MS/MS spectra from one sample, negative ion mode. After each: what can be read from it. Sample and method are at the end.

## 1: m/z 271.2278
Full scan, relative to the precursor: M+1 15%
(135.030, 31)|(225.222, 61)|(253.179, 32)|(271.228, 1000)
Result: Composition C16H31O3-; not identified further. Retention time: 4.0 min. Energy setting: 25.

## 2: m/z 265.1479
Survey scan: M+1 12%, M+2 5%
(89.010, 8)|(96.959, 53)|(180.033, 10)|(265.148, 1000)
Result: Ion formula probably C12H25O4S-. Retention time: 3.9 min. Energy setting: 25.

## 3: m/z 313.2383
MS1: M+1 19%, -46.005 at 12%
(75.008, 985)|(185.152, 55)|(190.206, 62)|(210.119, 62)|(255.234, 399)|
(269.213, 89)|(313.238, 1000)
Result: Ion formula probably C18H33O4-. Retention time: 3.9 min. Energy setting: 25.

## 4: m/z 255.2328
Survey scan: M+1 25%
(165.993, 26)|(211.170, 28) = C13H23O2- (C3H8 lost)|(255.232, 1000) = C16H31O2- (precursor)
Result: Ion formula probably C16H31O2-. A better scan would help confirm this. Retention time: 3.8 min. Energy setting: 25.
Chance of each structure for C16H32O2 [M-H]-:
  0.28 Palmitic acid, CCCCCCCCCCCCCCCC(=O)O
  0.72 other

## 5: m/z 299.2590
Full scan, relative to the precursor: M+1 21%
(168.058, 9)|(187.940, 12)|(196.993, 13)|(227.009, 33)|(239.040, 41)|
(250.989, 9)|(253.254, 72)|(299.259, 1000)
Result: Composition C18H35O3-; not identified further. Retention time: 3.9 min. Energy setting: 25.

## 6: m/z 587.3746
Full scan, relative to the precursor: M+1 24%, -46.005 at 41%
(159.974, 231)|(212.913, 259)|(230.115, 373)|(277.122, 1000) = C11H21N2O4S-|(277.344, 229)|
(284.227, 255)|(291.926, 286)|(377.949, 231)|(420.338, 286)
Result: Ion formula probably C30H55N2O7S-. A better scan would help confirm this. Retention time: 3.8 min. Energy setting: 25.

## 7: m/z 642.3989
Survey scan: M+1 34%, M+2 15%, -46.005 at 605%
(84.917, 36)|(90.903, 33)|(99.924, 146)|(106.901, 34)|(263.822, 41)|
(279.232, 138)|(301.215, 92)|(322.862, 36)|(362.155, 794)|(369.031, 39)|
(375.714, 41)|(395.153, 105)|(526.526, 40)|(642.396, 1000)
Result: Composition C30H61NO11P-; not identified further. This ion alone may not settle the call. Retention time: 3.9 min. Energy setting: 25.

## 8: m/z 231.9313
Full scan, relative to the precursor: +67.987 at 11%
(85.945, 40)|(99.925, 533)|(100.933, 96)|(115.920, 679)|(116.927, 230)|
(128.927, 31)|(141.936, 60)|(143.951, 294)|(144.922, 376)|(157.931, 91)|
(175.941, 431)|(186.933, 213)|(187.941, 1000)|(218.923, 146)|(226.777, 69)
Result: Likely inorganic or metal-containing ion. Retention time: 4.0 min. Energy setting: 25.

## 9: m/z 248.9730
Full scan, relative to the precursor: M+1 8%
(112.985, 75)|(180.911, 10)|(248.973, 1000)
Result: Likely inorganic or metal-containing ion. A better scan would help confirm this. Retention time: 4.0 min. Energy setting: 25.

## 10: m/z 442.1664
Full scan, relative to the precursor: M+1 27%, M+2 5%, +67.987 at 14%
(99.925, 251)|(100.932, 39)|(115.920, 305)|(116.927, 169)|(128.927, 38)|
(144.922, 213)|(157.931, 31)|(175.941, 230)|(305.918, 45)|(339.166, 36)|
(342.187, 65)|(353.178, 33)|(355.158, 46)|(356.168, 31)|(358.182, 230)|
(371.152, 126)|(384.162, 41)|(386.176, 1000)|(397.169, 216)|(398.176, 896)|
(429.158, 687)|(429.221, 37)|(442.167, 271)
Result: Probably not a sample metabolite as such: iron adduct ion, FeC17H37NO6Cl-. Retention time: 4.1 min. Energy setting: 25.

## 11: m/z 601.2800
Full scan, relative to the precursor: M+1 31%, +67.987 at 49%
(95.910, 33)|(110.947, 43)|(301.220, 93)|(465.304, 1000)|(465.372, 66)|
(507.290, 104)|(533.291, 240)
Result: Candidate ion formulas, none certain: C28H45N2O10S- (77% of fragment height). Retention time: 3.9 min. Energy setting: 25.

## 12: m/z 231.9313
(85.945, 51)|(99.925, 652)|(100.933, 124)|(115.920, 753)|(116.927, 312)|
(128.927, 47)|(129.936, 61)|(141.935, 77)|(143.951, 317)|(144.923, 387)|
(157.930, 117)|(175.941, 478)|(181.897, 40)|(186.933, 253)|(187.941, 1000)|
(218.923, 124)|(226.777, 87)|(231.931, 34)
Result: Likely inorganic or metal-containing ion. Retention time: 3.9 min. Energy setting: 25.

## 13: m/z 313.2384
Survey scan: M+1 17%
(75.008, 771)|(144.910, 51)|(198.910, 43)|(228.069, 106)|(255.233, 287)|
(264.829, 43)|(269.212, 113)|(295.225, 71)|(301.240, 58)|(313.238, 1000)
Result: Ion C18H33O4-, likely [M-H]- of C18H34O4; structure open. Retention time: 4.1 min. Energy setting: 25.

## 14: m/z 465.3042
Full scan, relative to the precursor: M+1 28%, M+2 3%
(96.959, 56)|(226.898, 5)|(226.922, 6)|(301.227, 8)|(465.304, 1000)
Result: Composition C27H45O4S-; not identified further. Retention time: 4.0 min. Energy setting: 25.

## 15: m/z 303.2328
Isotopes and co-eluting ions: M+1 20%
(141.114, 5)|(177.091, 6)|(205.196, 29) = C15H25- (C5H6O2 lost)|(227.758, 8)|(227.779, 7)|
(243.866, 5)|(259.243, 102) = C19H31- (CO2 lost)|(259.270, 8)|(285.220, 9)|(303.233, 1000) = C20H31O2- (precursor)
Result: Tentatively the lipid FA 20:4 (C20H32O2, [M-H]-). A better scan would help confirm this. Retention time: 3.9 min. Energy setting: 25.

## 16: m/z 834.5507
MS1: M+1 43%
(255.233, 376) = C16H31O2-|(256.794, 66)|(283.263, 93) = C18H35O2-|(293.212, 67) = C18H29O3-|(311.223, 664) = C18H31O4-|
(480.311, 103)|(774.527, 1000) = C41H77NO10P- (C2H4O2 lost)
Result: Likely the lipid PC 34:2;O2 (C42H80NO10P, [M+HCOO]-). Retention time: 4.1 min. Energy setting: 25.

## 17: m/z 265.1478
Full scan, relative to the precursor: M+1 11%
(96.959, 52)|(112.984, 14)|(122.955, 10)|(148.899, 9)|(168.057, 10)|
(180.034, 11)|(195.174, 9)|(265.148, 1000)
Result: Composition C12H25O4S-; not identified further. A better scan would help confirm this. Retention time: 4.0 min. Energy setting: 25.

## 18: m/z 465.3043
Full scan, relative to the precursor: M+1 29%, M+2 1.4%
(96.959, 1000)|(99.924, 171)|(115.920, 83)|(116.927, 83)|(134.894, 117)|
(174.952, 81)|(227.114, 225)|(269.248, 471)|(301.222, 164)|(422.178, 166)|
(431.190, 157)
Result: Ion formula probably C27H45O4S-. Retention time: 4.1 min. Energy setting: 25.

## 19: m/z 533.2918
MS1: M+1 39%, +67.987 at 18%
(465.304, 1000) = C27H45O4S- (CHNaO2 lost)|(533.291, 88) = C28H46NaO6S- (precursor)
Result: Ion C28H46NaO6S-, likely [M-H+HCOONa]- of C27H46O4S; structure open. Class: Steroids and steroid derivatives. This ion alone may not settle the call. Retention time: 3.9 min. Energy setting: 25.

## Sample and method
Organism: Mus musculus
Instrument: Thermo Q Exactive Plus Orbitrap
Preparation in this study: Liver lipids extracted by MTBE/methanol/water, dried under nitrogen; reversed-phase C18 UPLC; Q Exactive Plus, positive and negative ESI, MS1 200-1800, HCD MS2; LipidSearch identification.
Run details: material: liver; method: negative mode, reversed phase C18; treatment: 24 h fasting, no NAC; genotype: wild type; chromatography: Reversed phase; ACQUITY UPLC CSH C18 (100 x 2.1mm,1.7um)
Data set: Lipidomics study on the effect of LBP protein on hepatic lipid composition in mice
